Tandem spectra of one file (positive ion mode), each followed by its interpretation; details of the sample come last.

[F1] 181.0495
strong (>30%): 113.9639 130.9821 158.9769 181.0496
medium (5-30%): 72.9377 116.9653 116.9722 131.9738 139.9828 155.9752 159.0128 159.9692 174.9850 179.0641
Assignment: Ion formula C9H9O4+; adduct and structure open. A better scan would help confirm this. Much of the strong signal is not assigned to this ion. It comes off at 6.9 min.

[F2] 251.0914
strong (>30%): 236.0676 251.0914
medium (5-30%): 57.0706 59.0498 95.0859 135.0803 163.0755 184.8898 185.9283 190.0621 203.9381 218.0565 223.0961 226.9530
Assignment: Tentative composition C13H15O5+. Possibly formed in the source. It comes off at 6.9 min.
Assigned peaks: m/z 251.0914 precursor; m/z 236.0676 C12H12O5+•; m/z 223.0961 C12H15O4+ (loss of CO); m/z 190.0621 C11H10O3+•; m/z 163.0755 C10H11O2+ (loss of C3H4O3); m/z 135.0803 C9H11O+ (loss of C4H4O4); m/z 95.0859 C7H11+ (loss of C6H4O5); m/z 59.0498 C3H7O+ (loss of C10H8O4); m/z 57.0706 C4H9+ (loss of C9H6O5)

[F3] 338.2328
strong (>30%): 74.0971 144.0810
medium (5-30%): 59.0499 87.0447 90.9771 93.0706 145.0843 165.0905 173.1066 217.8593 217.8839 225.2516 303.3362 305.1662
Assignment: Tentative composition C19H32NO4+. It comes off at 7.1 min.
Assigned peaks: m/z 165.0905 C10H13O2+ (loss of C9H19NO2); m/z 144.0810 C10H10N+ (loss of C9H22O4); m/z 93.0706 C7H9+; m/z 87.0447 C4H7O2+; m/z 74.0971 C4H12N+; m/z 59.0499 C3H7O+

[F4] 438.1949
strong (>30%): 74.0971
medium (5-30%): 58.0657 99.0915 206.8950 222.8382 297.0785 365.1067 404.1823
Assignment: Fragments with one fitting formula: 99.0915 C5H11N2+, 58.0657 C3H8N+. It comes off at 7.1 min.

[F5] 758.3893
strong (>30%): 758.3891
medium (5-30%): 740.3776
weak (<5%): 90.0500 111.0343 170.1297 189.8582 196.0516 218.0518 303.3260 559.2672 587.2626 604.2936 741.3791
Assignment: Tentative composition C40H57KN5O7+. Another ion of the same compound would help confirm this. It comes off at 7.6 min.
Assigned peaks: m/z 758.3891 precursor; m/z 740.3776 C40H55KN5O6+ (loss of H2O); m/z 604.2936 C33H45KN2O6+•; m/z 587.2626 C31H40KN4O5+ (loss of C9H17NO2); m/z 218.0518 C5H8N5O5+; m/z 196.0516 C11H6N3O+; m/z 170.1297 C8H16N3O+

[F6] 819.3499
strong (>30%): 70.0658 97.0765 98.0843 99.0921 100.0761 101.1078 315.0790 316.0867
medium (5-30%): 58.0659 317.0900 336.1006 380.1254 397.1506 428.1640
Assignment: Fragments with one fitting formula: 101.1078 C5H13N2+, 100.0761 C5H10NO+, 99.0921 C5H11N2+, 97.0765 C5H9N2+. It comes off at 7.6 min.

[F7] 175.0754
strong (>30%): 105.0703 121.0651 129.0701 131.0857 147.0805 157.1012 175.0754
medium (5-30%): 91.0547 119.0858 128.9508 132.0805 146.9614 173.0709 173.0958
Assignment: Ion formula C11H11O2+; adduct and structure open. A better scan would help confirm this. It comes off at 7.9 min.
Assigned peaks: m/z 175.0754 precursor; m/z 147.0805 C10H11O+ (loss of CO); m/z 131.0857 C10H11+ (loss of CO2); m/z 129.0701 C10H9+ (loss of CH2O2); m/z 121.0651 C8H9O+ (loss of C3H2O); m/z 119.0858 C9H11+ (loss of C2O2); m/z 105.0703 C8H9+ (loss of C3H2O2); m/z 91.0547 C7H7+ (loss of C4H4O2)

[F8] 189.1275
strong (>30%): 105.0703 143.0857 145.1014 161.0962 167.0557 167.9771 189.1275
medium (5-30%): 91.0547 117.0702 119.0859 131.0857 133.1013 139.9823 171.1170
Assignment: Ion formula C13H17O+; adduct and structure open. It comes off at 7.9 min.
Assigned peaks: m/z 189.1275 precursor; m/z 171.1170 C13H15+ (loss of H2O); m/z 161.0962 C11H13O+ (loss of C2H4); m/z 145.1014 C11H13+ (loss of C2H4O); m/z 143.0857 C11H11+ (loss of C2H6O); m/z 133.1013 C10H13+ (loss of C3H4O); m/z 131.0857 C10H11+ (loss of C3H6O); m/z 119.0859 C9H11+ (loss of C4H6O); m/z 117.0702 C9H9+ (loss of C4H8O); m/z 105.0703 C8H9+ (loss of C5H8O); m/z 91.0547 C7H7+ (loss of C6H10O)

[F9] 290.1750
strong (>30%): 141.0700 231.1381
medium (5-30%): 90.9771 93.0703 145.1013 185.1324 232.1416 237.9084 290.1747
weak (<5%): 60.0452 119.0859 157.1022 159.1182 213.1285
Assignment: Ion C17H24NO3+, likely [M+NH4]+ of C17H20O3; structure open. It comes off at 7.9 min.
Assigned peaks: m/z 290.1747 precursor; m/z 231.1381 C15H19O2+ (loss of C2H5NO); m/z 213.1285 C15H17O+ (loss of C2H7NO2); m/z 185.1324 C14H17+ (loss of C3H7NO3); m/z 157.1022 C12H13+ (loss of C5H11NO3); m/z 145.1013 C11H13+ (loss of C6H11NO3); m/z 141.0700 C11H9+ (loss of C6H15NO3); m/z 119.0859 C9H11+ (loss of C8H13NO3); m/z 93.0703 C7H9+ (loss of C10H15NO3)

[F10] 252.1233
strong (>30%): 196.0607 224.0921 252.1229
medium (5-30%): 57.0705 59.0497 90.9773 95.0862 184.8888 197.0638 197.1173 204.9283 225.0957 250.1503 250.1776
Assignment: Ion C13H18NO4+, likely [M+H]+ of C13H17NO4; structure open. It comes off at 8.1 min.
Structure candidates for C13H17NO4 [M+H]+, most likely first: CCOC(=O)c1cc(C(=O)OCC)c(C)nc1C 31%; something else 69%
Assigned peaks: m/z 252.1229 precursor; m/z 224.0921 C11H14NO4+ (loss of C2H4); m/z 197.1173 C11H17O3+ (loss of C2HNO); m/z 196.0607 C9H10NO4+ (loss of C4H8); m/z 95.0862 C7H11+ (loss of C6H7NO4); m/z 59.0497 C3H7O+ (loss of C10H11NO3); m/z 57.0705 C4H9+ (loss of C9H9NO4)

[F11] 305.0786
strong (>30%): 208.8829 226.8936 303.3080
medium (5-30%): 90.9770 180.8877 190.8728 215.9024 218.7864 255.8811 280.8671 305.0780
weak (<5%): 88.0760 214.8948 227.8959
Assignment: Ion formula C17H14NaO4+; adduct and structure open. Another ion of the same compound would help confirm this. Much of the strong signal is not assigned to this ion. It comes off at 8.2 min.

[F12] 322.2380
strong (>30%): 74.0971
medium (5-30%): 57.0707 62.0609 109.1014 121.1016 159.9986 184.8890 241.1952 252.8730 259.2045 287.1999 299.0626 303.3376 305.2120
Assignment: Tentative composition C19H32NO3+. A better scan would help confirm this. It comes off at 8.3 min.
Structure candidates for C19H32NO3 [M]+, most likely first: CC[N+](C)(C)CC1C(=O)OC23C(CCC4(C)OC42)C(C)CCC13 26%; something else 74%
Assigned peaks: m/z 305.2120 C19H29O3+ (loss of NH3); m/z 241.1952 C18H25+ (loss of CH7NO3); m/z 121.1016 C9H13+; m/z 109.1014 C8H13+; m/z 74.0971 C4H12N+; m/z 62.0609 C2H8NO+; m/z 57.0707 C4H9+

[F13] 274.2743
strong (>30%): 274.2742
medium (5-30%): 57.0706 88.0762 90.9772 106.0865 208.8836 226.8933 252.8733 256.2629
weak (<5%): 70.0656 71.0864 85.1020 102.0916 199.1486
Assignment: Ion formula C16H36NO2+; adduct and structure open. It comes off at 8.5 min.

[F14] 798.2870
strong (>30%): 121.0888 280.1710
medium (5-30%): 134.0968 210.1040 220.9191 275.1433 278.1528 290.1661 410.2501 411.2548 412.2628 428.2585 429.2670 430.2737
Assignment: Fragments with one fitting formula: 134.0968 C9H12N+. It comes off at 8.7 min.

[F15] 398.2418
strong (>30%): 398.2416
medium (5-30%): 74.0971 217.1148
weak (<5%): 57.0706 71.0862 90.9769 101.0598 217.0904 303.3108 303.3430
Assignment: [M+Na]+ of C21H33N3O3, probably CC(C)(C)C(=O)Nc1cc(NC(=O)C(C)(C)C)cc(NC(=O)C(C)(C)C)c1. Likely class: Benzene and substituted derivatives. Another ion of the same compound would help confirm this. It comes off at 9.0 min.
Assigned peaks: m/z 398.2416 precursor; m/z 101.0598 C5H9O2+; m/z 74.0971 C4H12N+; m/z 71.0862 C5H11+; m/z 57.0706 C4H9+ (piece *C(C)(C)C)

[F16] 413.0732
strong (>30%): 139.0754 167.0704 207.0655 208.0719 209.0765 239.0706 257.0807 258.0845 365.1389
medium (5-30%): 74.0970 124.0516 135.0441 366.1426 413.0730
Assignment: Fragments with one fitting formula: 167.0704 C9H11O3+. It comes off at 9.1 min.

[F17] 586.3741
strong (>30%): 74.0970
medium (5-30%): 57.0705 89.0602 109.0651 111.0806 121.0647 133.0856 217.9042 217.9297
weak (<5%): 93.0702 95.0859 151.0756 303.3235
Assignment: Formula candidates: C34H52NO7+ 0.82. Under C34H52NO7+: fragments: 151.0756 C9H11O2+, 121.0647 C8H9O+, 111.0806 C7H11O+, 109.0651 C7H9O+, 95.0859 C7H11+, 93.0702 C7H9+, 74.0970 C4H12N+, 57.0705 C4H9+. It comes off at 9.2 min.

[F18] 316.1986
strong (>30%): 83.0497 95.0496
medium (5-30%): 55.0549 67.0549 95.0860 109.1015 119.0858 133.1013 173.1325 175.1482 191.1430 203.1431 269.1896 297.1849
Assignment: Tentative composition C20H27O3+. The selected precursor is its M+1 isotope peak. It comes off at 9.2 min.

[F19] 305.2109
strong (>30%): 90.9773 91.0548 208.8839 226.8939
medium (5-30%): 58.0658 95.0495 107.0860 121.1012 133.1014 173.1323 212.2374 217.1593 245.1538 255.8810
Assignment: Tentative composition C19H29O3+. It comes off at 9.2 min.

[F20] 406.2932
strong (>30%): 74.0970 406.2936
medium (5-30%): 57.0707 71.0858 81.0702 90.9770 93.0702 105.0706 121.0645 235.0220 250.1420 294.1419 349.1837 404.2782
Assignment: Fragments with one fitting formula: 121.0645 C8H9O+, 93.0702 C7H9+, 81.0702 C6H9+, 71.0858 C5H11+. It comes off at 9.5 min.

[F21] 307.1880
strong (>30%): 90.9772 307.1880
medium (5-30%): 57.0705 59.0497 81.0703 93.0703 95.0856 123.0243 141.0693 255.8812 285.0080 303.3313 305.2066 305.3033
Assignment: Fragments with one fitting formula: 95.0856 C7H11+, 93.0703 C7H9+, 81.0703 C6H9+, 59.0497 C3H7O+. It comes off at 9.5 min.

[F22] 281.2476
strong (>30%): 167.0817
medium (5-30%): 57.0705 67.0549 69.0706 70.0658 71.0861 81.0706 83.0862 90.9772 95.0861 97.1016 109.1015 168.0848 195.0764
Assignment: Fragments with one fitting formula: 109.1015 C8H13+, 97.1016 C7H13+, 95.0861 C7H11+. It comes off at 9.6 min.

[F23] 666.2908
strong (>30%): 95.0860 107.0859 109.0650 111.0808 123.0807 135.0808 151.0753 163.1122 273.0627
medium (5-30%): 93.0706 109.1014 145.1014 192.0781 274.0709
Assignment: Tentative composition C36H44NO11+. It comes off at 9.6 min.
Assigned peaks: m/z 274.0709 C14H12NO5+; m/z 273.0627 C14H11NO5+•; m/z 192.0781 C11H12O3+•; m/z 163.1122 C11H15O+; m/z 151.0753 C9H11O2+; m/z 145.1014 C11H13+; m/z 135.0808 C9H11O+; m/z 123.0807 C8H11O+; m/z 111.0808 C7H11O+; m/z 109.1014 C8H13+; m/z 109.0650 C7H9O+; m/z 107.0859 C8H11+; m/z 95.0860 C7H11+; m/z 93.0706 C7H9+

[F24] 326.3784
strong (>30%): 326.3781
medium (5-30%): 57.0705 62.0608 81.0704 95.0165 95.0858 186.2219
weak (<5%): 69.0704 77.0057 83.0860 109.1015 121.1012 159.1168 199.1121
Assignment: Tentative composition C22H48N+. It comes off at 9.8 min.

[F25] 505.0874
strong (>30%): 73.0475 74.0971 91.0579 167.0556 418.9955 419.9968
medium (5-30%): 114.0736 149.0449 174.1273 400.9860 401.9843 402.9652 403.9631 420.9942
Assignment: Reads as siloxane background ion. It comes off at 9.9 min.

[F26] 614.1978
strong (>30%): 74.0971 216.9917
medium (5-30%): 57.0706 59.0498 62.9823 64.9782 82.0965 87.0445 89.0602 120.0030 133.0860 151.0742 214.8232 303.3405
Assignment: Fragments with one fitting formula: 133.0860 C6H13O3+, 89.0602 C4H9O2+, 87.0445 C4H7O2+. Possible markers: 89.0602 (polyethylene glycol unit). It comes off at 9.9 min.

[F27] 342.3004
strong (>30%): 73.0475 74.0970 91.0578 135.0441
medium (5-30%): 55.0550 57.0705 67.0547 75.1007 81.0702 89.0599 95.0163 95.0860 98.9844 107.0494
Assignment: Ion formula C20H40NO3+; adduct and structure open. A better scan would help confirm this. It comes off at 9.9 min.

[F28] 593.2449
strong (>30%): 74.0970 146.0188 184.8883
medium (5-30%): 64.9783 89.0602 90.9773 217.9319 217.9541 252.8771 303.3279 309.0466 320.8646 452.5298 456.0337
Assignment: Fragments with one fitting formula: 89.0602 C4H9O2+. It comes off at 10.0 min.

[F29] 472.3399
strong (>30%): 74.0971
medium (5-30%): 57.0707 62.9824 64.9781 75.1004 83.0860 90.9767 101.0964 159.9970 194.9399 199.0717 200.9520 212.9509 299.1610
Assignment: Fragments with one fitting formula: 101.0964 C6H13O+, 83.0860 C6H11+. It comes off at 10.1 min.

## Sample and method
Mass spectrometer: Q Exactive HF
Preparation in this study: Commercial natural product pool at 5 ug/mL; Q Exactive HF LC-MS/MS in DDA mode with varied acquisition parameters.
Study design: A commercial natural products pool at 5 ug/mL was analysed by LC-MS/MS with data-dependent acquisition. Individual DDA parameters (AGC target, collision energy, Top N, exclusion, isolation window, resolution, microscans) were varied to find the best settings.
This injection: dose: 5 ug/mL; material: commercial natural products pool; method: DDA, isolation window setting 4
Project: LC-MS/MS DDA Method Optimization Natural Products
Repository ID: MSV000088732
